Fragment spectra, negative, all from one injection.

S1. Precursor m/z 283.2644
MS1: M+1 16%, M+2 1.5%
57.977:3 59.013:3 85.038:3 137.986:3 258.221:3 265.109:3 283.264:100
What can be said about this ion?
Best ion formula, uncertain: C18H35O2-. It comes off at 7.0 min. Energy setting: 35.

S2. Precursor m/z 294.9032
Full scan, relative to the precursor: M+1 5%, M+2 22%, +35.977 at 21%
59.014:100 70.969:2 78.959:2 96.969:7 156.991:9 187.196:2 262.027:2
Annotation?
Likely salt cluster ion: C4H6O8ClK2-. It comes off at 7.0 min. Energy setting: 35.

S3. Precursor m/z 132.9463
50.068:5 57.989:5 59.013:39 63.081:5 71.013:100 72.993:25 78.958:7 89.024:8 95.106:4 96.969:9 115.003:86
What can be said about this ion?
Formula: undetermined. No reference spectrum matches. The spectrum may be mixed. It comes off at 7.0 min. Energy setting: 35.

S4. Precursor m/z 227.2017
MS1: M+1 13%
59.013:100[C2H3O2-] 78.959:9 115.877:10 118.903:8 166.983:19 227.201:86[C14H27O2- precursor]
Annotation?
Ion C14H27O2-, likely [M-H]- of C14H28O2; structure open. It comes off at 7.0 min. Energy setting: 35.
Chance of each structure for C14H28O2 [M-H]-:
- Dodecyl acetate, CCCCCCCCCCCCOC(C)=O (25%)
- not listed (75%)

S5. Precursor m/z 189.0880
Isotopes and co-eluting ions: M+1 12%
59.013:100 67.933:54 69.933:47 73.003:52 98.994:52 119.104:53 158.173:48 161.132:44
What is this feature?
The ion is C7H13N2O4-. This scan alone may not settle the call. Some main peaks are unassigned, so the spectrum may be mixed. It comes off at 7.0 min. Energy setting: 35.

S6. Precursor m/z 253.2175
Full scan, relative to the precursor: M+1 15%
55.894:6 59.013:30[C2H3O2-] 97.114:5 253.217:100[C16H29O2- precursor]
Annotation?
Ion C16H29O2-, likely [M-H]- of C16H30O2; structure open. It comes off at 7.0 min. Energy setting: 35.
Chance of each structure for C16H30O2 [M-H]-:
- 11Z-Tetradecenyl acetate, CCC=CCCCCCCCCCCOC(C)=O (25%)
- not listed (75%)

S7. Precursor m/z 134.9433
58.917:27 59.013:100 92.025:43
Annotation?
Reads as inorganic or metal-containing ion. This scan alone may not settle the call. The spectrum may be mixed. It comes off at 7.0 min. Energy setting: 35.

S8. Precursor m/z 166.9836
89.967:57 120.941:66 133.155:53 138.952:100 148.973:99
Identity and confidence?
Reads as inorganic or metal-containing ion. It comes off at 7.0 min. Energy setting: 35.

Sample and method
Sample origin: Vibrio cholerae
Instrument: Thermo Fusion Orbitrap
Material: bacterial cells
Method: hilic neg
Strain: N16961 background
Sample: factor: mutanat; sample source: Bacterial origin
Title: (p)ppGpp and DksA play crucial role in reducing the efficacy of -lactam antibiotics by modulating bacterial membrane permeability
